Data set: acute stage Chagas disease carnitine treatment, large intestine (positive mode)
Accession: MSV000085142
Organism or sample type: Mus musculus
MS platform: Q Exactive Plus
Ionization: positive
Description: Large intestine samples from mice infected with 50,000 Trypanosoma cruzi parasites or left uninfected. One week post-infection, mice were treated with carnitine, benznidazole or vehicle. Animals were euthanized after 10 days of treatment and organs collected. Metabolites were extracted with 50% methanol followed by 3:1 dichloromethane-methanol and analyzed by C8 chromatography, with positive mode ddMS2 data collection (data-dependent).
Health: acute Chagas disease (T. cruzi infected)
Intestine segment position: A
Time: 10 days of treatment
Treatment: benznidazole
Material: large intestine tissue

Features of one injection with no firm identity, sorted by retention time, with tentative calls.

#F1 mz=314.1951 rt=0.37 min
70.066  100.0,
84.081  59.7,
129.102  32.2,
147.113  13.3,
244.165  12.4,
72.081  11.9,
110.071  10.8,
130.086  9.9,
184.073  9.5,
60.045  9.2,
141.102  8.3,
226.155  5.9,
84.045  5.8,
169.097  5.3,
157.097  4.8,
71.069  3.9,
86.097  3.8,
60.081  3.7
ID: By mass alone: 147.113 C6H15N2O2+, 110.071 C5H8N3+, 84.081 C5H10N+, 84.045 C4H6NO+, 72.081 C4H10N+, 70.066 C4H8N+, 60.045 C2H6NO+.

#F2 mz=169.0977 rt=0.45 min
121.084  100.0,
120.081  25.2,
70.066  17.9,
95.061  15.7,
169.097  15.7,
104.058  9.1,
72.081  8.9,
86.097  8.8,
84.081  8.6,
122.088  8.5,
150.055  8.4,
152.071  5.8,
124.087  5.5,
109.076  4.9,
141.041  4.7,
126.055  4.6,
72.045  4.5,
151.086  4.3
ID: By mass alone: 124.087 C6H10N3+, 120.081 C8H10N+, 95.061 C5H7N2+, 86.097 C5H12N+, 84.081 C5H10N+, 72.081 C4H10N+, 70.066 C4H8N+.

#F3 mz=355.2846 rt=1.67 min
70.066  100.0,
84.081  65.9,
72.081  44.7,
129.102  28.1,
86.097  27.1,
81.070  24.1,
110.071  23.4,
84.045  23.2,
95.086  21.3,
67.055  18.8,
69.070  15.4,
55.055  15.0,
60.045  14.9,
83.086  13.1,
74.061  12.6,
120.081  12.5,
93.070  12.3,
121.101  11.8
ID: By mass alone: 129.102 C6H13N2O+, 121.101 C9H13+, 120.081 C8H10N+, 110.071 C5H8N3+, 95.086 C7H11+, 93.070 C7H9+, 86.097 C5H12N+, 84.081 C5H10N+, 84.045 C4H6NO+, 83.086 C6H11+, 81.070 C6H9+, 74.061 C3H8NO+, 72.081 C4H10N+, 70.066 C4H8N+, 69.070 C5H9+, 67.055 C5H7+, 60.045 C2H6NO+, 55.055 C4H7+.

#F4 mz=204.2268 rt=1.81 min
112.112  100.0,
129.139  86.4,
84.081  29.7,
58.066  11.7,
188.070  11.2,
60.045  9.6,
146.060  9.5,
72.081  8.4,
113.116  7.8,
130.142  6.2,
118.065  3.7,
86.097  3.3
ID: The ion is C10H27N4+. Likely class: Organonitrogen compounds. What was isolated is the M+1 isotope of that ion. Confidence 0.97.

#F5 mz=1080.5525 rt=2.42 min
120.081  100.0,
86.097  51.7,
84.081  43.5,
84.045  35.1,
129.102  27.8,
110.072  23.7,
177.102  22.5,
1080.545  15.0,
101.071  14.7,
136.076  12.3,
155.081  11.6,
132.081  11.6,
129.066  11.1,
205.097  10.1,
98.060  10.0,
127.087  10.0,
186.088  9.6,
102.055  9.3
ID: By mass alone: 136.076 C8H10NO+, 132.081 C9H10N+, 129.066 C5H9N2O2+, 120.081 C8H10N+, 110.072 C5H8N3+, 102.055 C4H8NO2+, 101.071 C4H9N2O+, 98.060 C5H8NO+, 86.097 C5H12N+, 84.081 C5H10N+, 84.045 C4H6NO+.

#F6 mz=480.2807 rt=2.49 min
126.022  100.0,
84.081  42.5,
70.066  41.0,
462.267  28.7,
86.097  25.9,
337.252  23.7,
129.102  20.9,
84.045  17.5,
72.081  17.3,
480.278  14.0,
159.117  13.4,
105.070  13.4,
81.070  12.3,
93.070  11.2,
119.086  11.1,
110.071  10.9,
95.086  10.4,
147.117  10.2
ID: Ranked ion formulas (unconfirmed): C29H36F2N3O+ (score 0.85, explains 94%); C23H38N5O6+ (score 0.13, explains 94%). Top candidate: [M+H]+ of C29H35F2N3O. If C29H36F2N3O+: peaks explained: 159.117 C12H15+, 147.117 C11H15+, 129.102 C6H13N2O+, 119.086 C9H11+, 110.071 C5H8N3+, 105.070 C8H9+, 95.086 C7H11+, 93.070 C7H9+, 86.097 C5H12N+, 84.081 C5H10N+, 84.045 C4H6NO+, 81.070 C6H9+, 72.081 C4H10N+, 70.066 C4H8N+.

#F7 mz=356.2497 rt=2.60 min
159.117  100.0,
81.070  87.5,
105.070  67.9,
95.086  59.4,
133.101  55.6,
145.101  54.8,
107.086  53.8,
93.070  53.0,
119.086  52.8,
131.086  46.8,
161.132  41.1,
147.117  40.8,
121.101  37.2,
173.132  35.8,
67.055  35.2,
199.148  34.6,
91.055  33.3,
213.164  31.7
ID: By mass alone: 147.117 C11H15+, 145.101 C11H13+, 133.101 C10H13+, 131.086 C10H11+, 121.101 C9H13+, 119.086 C9H11+, 107.086 C8H11+, 105.070 C8H9+, 95.086 C7H11+, 93.070 C7H9+, 91.055 C7H7+, 81.070 C6H9+, 67.055 C5H7+.

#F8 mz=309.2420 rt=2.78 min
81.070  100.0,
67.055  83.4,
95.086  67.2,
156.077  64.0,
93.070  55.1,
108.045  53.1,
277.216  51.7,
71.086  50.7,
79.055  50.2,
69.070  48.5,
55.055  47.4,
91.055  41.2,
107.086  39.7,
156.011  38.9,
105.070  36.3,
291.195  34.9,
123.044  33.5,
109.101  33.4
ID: Precursor loses CH4O to 277.216. By mass alone: 123.044 C7H7O2+, 109.101 C8H13+, 108.045 C6H6NO+, 107.086 C8H11+, 105.070 C8H9+, 95.086 C7H11+, 93.070 C7H9+, 91.055 C7H7+, 81.070 C6H9+, 79.055 C6H7+, 71.086 C5H11+, 69.070 C5H9+, 67.055 C5H7+, 55.055 C4H7+.

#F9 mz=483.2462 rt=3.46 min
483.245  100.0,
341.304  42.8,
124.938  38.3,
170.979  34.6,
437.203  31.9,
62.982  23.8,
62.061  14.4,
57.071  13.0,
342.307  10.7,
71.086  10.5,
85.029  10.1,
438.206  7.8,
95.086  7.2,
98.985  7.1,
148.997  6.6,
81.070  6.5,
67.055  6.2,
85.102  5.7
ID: By mass alone: 95.086 C7H11+, 85.102 C6H13+, 85.029 C4H5O2+, 81.070 C6H9+, 71.086 C5H11+, 67.055 C5H7+, 62.061 C2H8NO+, 57.071 C4H9+.

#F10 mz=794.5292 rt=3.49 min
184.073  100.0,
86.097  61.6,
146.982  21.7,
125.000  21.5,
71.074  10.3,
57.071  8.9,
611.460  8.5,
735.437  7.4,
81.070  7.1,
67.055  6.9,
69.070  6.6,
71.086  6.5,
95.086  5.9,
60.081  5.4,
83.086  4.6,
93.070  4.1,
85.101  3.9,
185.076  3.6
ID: By mass alone: 95.086 C7H11+, 86.097 C5H12N+, 81.070 C6H9+, 71.086 C5H11+, 69.070 C5H9+, 67.055 C5H7+, 60.081 C3H10N+, 57.071 C4H9+.

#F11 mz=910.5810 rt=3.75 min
184.073  100.0 [C5H15NO4P+],
67.055  83.5 [C5H7+],
79.055  75.1 [C6H7+],
607.507  73.4,
81.070  69.0 [C6H9+],
91.055  65.1 [C7H7+],
95.086  62.9 [C7H11+],
93.070  59.6 [C7H9+],
283.018  56.2,
609.522  51.7 [C34H74O6P+],
122.060  46.1 [C7H8NO+],
279.267  43.7,
188.092  43.1 [C8H14NO4+],
69.070  39.4 [C5H9+],
86.097  38.5 [C5H12N+],
69.034  37.1 [C4H5O+],
107.086  32.5 [C8H11+],
220.036  30.2 [C7H11NO5P+]
ID: Tentative composition C49H85NO12P+. Confidence 0.53.

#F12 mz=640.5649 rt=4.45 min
640.569  100.0 [C40H75NNaO3+ precursor],
57.071  46.9 [C4H9+],
134.027  37.9,
71.086  34.7 [C5H11+],
174.059  29.4,
67.055  26.4 [C5H7+],
69.070  23.5 [C5H9+],
85.102  19.0 [C6H13+],
70.066  16.6 [C4H8N+],
55.055  16.0 [C4H7+],
79.055  15.4 [C6H7+],
81.071  15.2 [C6H9+],
95.086  14.4 [C7H11+],
57.034  14.0 [C3H5O+],
93.070  13.8 [C7H9+],
83.086  13.2 [C6H11+],
97.102  12.6 [C7H13+],
91.055  7.1 [C7H7+]
ID: Probably Cer 40:3;O2, C40H75NO3, as [M+Na]+. This ion alone may not settle the call. Confidence 0.87.

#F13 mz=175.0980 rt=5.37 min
136.048  100.0,
175.098  92.6 [C9H11N4+ precursor],
134.071  82.6 [C7H8N3+ loss of C2H3N],
135.079  43.7 [C7H9N3+•],
93.045  39.8 [C5H5N2+ loss of C4H6N2],
148.087  34.6 [C8H10N3+ loss of HCN],
95.061  33.1 [C5H7N2+ loss of C4H4N2],
86.097  30.5,
88.022  28.4,
173.079  27.9,
82.053  27.4,
135.066  26.8 [C6H7N4+ loss of C3H4],
84.081  25.4,
149.082  23.8 [C7H9N4+ loss of C2H2],
91.055  22.1 [C7H7+ loss of C2H4N4],
102.055  21.7,
135.091  21.3 [C8H11N2+ loss of CN2],
107.060  20.6 [C6H7N2+ loss of C3H4N2]
ID: The ion is C9H11N4+. Confidence 0.96.

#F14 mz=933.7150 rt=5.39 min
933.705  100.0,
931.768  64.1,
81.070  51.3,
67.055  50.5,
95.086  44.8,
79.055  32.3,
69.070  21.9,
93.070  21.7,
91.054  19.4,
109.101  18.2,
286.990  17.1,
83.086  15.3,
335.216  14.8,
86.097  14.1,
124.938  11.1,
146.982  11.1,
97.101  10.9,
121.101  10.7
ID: By mass alone: 121.101 C9H13+, 109.101 C8H13+, 97.101 C7H13+, 95.086 C7H11+, 93.070 C7H9+, 91.054 C7H7+, 86.097 C5H12N+, 83.086 C6H11+, 81.070 C6H9+, 79.055 C6H7+, 69.070 C5H9+, 67.055 C5H7+.

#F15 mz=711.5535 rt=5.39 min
711.553  100.0 [C43H76NaO6+ precursor],
67.055  41.4 [C5H7+],
69.070  35.9 [C5H9+],
81.070  35.0 [C6H9+],
57.071  34.8 [C4H9+],
95.086  31.8 [C7H11+],
83.086  27.9 [C6H11+],
146.982  26.1,
55.055  25.3 [C4H7+],
104.107  20.8,
97.101  12.5 [C7H13+],
310.310  10.3,
79.055  9.8 [C6H7+],
91.055  9.1 [C7H7+],
60.045  8.9,
85.102  8.6 [C6H13+],
429.299  8.3,
107.085  7.8 [C8H11+]
ID: C43H76NaO6+; most likely C43H76O6 as [M+Na]+. No structure assigned. Likely class: Glycerolipids. Confidence 0.83.

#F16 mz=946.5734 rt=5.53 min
810.595  100.0,
146.982  92.1,
86.097  73.8,
81.070  44.8 [C6H9+],
67.055  40.3 [C5H7+],
95.086  40.0 [C7H11+],
811.600  38.4,
611.234  29.7,
809.582  28.3 [C46H81O11+],
751.522  22.0 [C39H75O13+],
69.070  21.2 [C5H9+],
256.958  19.3,
83.086  16.7 [C6H11+],
176.992  15.2,
109.101  14.6 [C8H13+],
877.723  14.5,
71.073  13.9,
79.055  13.8 [C6H7+]
ID: Tentative composition C48H84NO17+. Confidence 0.63.

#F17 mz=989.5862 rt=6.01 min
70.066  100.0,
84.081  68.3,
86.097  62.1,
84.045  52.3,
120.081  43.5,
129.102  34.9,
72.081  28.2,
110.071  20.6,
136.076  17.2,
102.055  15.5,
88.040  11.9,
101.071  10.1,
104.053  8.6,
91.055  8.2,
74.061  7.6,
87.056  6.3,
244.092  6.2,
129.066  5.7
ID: By mass alone: 129.066 C5H9N2O2+, 120.081 C8H10N+, 110.071 C5H8N3+, 102.055 C4H8NO2+, 101.071 C4H9N2O+, 91.055 C7H7+, 88.040 C3H6NO2+, 87.056 C3H7N2O+, 86.097 C5H12N+, 84.081 C5H10N+, 84.045 C4H6NO+, 74.061 C3H8NO+, 72.081 C4H10N+, 70.066 C4H8N+.

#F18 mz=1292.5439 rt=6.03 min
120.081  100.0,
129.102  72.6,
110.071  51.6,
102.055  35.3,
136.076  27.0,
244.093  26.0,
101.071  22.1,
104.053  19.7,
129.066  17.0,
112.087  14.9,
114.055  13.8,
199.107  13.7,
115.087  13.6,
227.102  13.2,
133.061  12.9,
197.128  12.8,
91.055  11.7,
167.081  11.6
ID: By mass alone: 129.066 C5H9N2O2+, 120.081 C8H10N+, 115.087 C5H11N2O+, 114.055 C5H8NO2+, 112.087 C5H10N3+, 110.071 C5H8N3+, 102.055 C4H8NO2+, 101.071 C4H9N2O+, 91.055 C7H7+.

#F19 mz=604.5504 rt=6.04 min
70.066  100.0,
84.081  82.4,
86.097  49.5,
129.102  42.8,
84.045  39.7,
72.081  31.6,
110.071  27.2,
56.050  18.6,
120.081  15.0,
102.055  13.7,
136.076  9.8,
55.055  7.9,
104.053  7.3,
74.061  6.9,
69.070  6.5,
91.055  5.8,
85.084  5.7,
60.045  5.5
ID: Ranked ion formulas (unconfirmed): C35H74NO6+ (score 0.56, explains 75%). If C35H74NO6+: main product ions: 91.055 C7H7+, 69.070 C5H9+, 55.055 C4H7+.

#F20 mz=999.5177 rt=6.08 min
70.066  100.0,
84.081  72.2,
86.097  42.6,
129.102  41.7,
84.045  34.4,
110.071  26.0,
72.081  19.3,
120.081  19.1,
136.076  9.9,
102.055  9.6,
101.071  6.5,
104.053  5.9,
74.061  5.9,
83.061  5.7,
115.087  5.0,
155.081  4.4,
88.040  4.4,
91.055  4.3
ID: By mass alone: 120.081 C8H10N+, 110.071 C5H8N3+, 102.055 C4H8NO2+, 101.071 C4H9N2O+, 86.097 C5H12N+, 84.081 C5H10N+, 84.045 C4H6NO+, 83.061 C4H7N2+, 74.061 C3H8NO+, 72.081 C4H10N+, 70.066 C4H8N+.

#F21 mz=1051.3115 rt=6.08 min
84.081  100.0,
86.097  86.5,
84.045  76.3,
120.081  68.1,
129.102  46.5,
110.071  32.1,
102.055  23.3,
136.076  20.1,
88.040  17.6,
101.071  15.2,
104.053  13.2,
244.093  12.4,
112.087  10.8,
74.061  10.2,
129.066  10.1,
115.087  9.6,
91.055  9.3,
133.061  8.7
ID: By mass alone: 129.066 C5H9N2O2+, 120.081 C8H10N+, 115.087 C5H11N2O+, 112.087 C5H10N3+, 110.071 C5H8N3+, 102.055 C4H8NO2+, 101.071 C4H9N2O+, 91.055 C7H7+, 88.040 C3H6NO2+, 86.097 C5H12N+, 84.081 C5H10N+, 84.045 C4H6NO+, 74.061 C3H8NO+.

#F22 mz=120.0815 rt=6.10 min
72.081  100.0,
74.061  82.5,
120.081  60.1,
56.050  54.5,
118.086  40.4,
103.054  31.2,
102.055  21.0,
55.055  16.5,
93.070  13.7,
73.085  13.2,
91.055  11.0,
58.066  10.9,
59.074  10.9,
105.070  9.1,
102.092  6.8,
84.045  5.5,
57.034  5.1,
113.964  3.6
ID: The ion is C8H10N+.

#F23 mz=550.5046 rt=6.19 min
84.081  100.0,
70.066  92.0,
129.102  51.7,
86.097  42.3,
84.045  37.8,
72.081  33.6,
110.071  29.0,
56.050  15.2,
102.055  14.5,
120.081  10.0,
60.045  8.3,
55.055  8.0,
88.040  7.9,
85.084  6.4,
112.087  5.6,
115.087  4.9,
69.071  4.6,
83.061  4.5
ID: By mass alone: 120.081 C8H10N+, 112.087 C5H10N3+, 110.071 C5H8N3+, 102.055 C4H8NO2+, 88.040 C3H6NO2+, 86.097 C5H12N+, 84.081 C5H10N+, 84.045 C4H6NO+, 72.081 C4H10N+, 70.066 C4H8N+, 60.045 C2H6NO+, 56.050 C3H6N+, 55.055 C4H7+.

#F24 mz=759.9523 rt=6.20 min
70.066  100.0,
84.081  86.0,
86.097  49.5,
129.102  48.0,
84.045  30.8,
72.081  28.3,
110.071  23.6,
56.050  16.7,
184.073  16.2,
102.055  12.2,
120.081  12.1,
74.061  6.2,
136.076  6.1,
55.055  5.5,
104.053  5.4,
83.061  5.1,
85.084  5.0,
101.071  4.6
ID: By mass alone: 120.081 C8H10N+, 110.071 C5H8N3+, 102.055 C4H8NO2+, 86.097 C5H12N+, 84.081 C5H10N+, 84.045 C4H6NO+, 83.061 C4H7N2+, 74.061 C3H8NO+, 72.081 C4H10N+, 70.066 C4H8N+, 56.050 C3H6N+, 55.055 C4H7+.
